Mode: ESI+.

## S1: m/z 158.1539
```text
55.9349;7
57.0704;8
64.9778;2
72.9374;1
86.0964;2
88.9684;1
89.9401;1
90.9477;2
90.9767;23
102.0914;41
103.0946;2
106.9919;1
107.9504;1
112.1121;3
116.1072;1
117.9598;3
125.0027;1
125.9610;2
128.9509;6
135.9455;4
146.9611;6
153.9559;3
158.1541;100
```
C9H20NO+; most likely C9H19NO as [M+H]+. No structure assigned. tR 394 s.
Candidates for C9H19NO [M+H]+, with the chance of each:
0.06 3-methyl-N-(2-methylpropyl)butanamide, CC(C)CNC(=O)CC(C)C
0.06 N-(2-methylpropyl)pentanamide, CCCCC(=O)NCC(C)C
0.05 N,N-dibutylformamide, CCCCN(C=O)CCCC
0.83 none of these
Peak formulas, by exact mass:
158.1541: C9H20NO+ (precursor)
112.1121: C7H14N+
102.0914: C5H12NO+
86.0964: C5H12N+
57.0704: C4H9+

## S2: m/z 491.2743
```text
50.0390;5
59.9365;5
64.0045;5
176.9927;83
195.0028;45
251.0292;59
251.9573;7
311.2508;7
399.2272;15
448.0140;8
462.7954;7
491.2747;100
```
Tentatively the lipid LPG O-16:1 (C22H45O8P, [M+Na]+). tR 402 s.
Peak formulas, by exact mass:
491.2747: C22H45NaO8P+ (precursor)
399.2272: C19H37NaO5P+
251.0292: C6H13NaO7P+
195.0028: C3H9NaO6P+
176.9927: C3H7NaO5P+

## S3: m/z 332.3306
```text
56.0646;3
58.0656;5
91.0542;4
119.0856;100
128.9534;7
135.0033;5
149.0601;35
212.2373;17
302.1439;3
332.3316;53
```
Likely dodecyl-[(4-ethylphenyl)methyl]-dimethylazanium, CCCCCCCCCCCC[N+](C)(C)Cc1ccc(CC)cc1 or a close isomer (C23H42N, [M]+). Likely class: Benzene and substituted derivatives. tR 394 s.
Candidates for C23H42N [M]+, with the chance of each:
0.74 dodecyl-[(4-ethylphenyl)methyl]-dimethylazanium, CCCCCCCCCCCC[N+](C)(C)Cc1ccc(CC)cc1
0.26 none of these
Peak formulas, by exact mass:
332.3316: C23H42N+ (precursor)
212.2373: C14H30N+
119.0856: C9H11+
58.0656: C3H8N+

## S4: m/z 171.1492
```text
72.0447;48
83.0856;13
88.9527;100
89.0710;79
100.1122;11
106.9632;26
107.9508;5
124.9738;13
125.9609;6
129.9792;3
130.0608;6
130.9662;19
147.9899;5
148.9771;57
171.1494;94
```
C9H19N2O+; most likely C9H18N2O as [M+H]+. No structure assigned. tR 399 s.

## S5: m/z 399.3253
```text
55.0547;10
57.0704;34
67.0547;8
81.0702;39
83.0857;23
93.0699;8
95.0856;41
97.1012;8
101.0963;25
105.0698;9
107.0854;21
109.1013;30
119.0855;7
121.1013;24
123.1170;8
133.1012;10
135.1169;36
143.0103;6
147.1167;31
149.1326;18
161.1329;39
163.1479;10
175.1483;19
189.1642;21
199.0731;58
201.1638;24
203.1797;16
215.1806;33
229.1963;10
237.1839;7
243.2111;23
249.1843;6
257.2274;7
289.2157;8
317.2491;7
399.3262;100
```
The ion is C27H43O2+. Likely class: Steroids and steroid derivatives. tR 399 s.
Candidates, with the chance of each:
0.10 3-hydroxy-5-cholestenoic acid, CC(CCCC(C)C1CCC2C3CC=C4CC(O)CCC4(C)C3CCC12C)C(=O)O as [M+H-H2O]+
0.04 3beta,7beta-Dihydroxy-5beta-cholestan-26-oic acid, CC(CCCC(C)C1CCC2C3C(O)CC4CC(O)CCC4(C)C3CCC12C)C(=O)O as [M+H-2H2O]+
0.86 none of these
Peak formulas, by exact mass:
399.3262: C27H43O2+ (precursor)
317.2491: C21H33O2+
289.2157: C19H29O2+
257.2274: C19H29+
249.1843: C16H25O2+
243.2111: C18H27+
237.1839: C15H25O2+
229.1963: C17H25+
215.1806: C16H23+
203.1797: C15H23+
201.1638: C15H21+
189.1642: C14H21+
175.1483: C13H19+
163.1479: C12H19+
161.1329: C12H17+
149.1326: C11H17+
147.1167: C11H15+
135.1169: C10H15+
133.1012: C10H13+
123.1170: C9H15+
121.1013: C9H13+
119.0855: C9H11+
109.1013: C8H13+
107.0854: C8H11+
105.0698: C8H9+
101.0963: C6H13O+
97.1012: C7H13+
95.0856: C7H11+
93.0699: C7H9+
83.0857: C6H11+
81.0702: C6H9+
67.0547: C5H7+
57.0704: C4H9+
55.0547: C4H7+

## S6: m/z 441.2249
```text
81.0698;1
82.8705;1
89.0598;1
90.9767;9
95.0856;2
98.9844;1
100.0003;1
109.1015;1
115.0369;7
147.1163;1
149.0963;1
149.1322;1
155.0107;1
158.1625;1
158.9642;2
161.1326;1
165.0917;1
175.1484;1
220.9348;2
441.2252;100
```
Ion formula probably C24H34NaO6+. This scan alone may not settle the call. tR 397 s.
Peak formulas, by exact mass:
441.2252: C24H34NaO6+ (precursor)
175.1484: C13H19+
165.0917: C10H13O2+
161.1326: C12H17+
149.1322: C11H17+
149.0963: C10H13O+
147.1163: C11H15+
115.0369: C3H8NaO3+
109.1015: C8H13+
95.0856: C7H11+
81.0698: C6H9+

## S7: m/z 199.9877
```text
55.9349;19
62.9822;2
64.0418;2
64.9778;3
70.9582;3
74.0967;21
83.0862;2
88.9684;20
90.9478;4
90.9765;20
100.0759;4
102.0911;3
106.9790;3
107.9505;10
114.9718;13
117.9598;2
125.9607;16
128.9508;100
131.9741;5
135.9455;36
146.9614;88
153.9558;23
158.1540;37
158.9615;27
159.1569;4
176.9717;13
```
Likely inorganic or metal-containing ion. tR 394 s.

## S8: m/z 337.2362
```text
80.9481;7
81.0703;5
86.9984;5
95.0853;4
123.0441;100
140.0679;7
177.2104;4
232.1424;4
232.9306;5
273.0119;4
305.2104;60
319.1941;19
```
Ion formula probably C20H33O4+. tR 391 s.
Candidates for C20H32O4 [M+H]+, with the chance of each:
0.14 COC(=O)CCCCCCCCCCCCc1cc(O)cc(O)c1 (in silico)
0.86 none of these
Peak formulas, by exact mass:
305.2104: C19H29O3+
123.0441: C7H7O2+
95.0853: C7H11+
81.0703: C6H9+

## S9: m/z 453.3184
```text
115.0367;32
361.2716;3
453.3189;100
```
C24H46NaO6+; most likely C24H46O6 as [M+Na]+. No structure assigned. tR 393 s.
Peak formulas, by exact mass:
453.3189: C24H46NaO6+ (precursor)
361.2716: C21H38NaO3+
115.0367: C3H8NaO3+

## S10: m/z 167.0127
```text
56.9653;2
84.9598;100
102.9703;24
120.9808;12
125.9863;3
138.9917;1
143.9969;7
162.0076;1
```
Likely inorganic or metal-containing ion. tR 393 s.

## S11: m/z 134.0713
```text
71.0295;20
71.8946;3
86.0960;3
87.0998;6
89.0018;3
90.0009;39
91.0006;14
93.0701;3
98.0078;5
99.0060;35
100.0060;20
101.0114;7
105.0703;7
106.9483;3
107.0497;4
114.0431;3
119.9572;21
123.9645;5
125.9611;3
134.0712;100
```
The ion is C7H8N3+. This scan alone may not settle the call. Some main peaks are unassigned, so the spectrum may be mixed. tR 396 s.

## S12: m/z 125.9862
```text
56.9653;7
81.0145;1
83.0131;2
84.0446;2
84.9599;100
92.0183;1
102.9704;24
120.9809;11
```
Likely calcium adduct ion: CaC3H4NO2+. tR 396 s.

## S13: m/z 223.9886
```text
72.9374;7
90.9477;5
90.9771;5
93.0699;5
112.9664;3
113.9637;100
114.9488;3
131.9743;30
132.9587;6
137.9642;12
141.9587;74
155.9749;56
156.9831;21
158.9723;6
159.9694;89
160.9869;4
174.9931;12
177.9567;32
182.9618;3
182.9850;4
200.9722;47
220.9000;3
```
Likely inorganic or metal-containing ion. tR 398 s.

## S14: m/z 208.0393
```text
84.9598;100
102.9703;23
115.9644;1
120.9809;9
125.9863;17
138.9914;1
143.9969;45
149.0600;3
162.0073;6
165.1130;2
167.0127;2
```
Likely calcium adduct ion: CaC7H10N3O2+. tR 403 s.

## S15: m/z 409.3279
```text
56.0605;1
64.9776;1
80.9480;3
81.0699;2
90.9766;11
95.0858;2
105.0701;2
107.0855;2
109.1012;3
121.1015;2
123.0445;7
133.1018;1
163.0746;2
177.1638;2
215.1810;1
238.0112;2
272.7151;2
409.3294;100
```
Small ions: 133.1018 C10H13+, 123.0445 C7H7O2+, 121.1015 C9H13+, 109.1012 C8H13+, 107.0855 C8H11+, 105.0701 C8H9+, 95.0858 C7H11+, 81.0699 C6H9+. Formula: undetermined. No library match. tR 395 s.

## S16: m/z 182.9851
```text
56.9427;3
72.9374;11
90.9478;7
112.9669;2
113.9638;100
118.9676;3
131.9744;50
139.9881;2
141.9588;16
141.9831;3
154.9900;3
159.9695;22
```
Likely inorganic or metal-containing ion. tR 396 s.
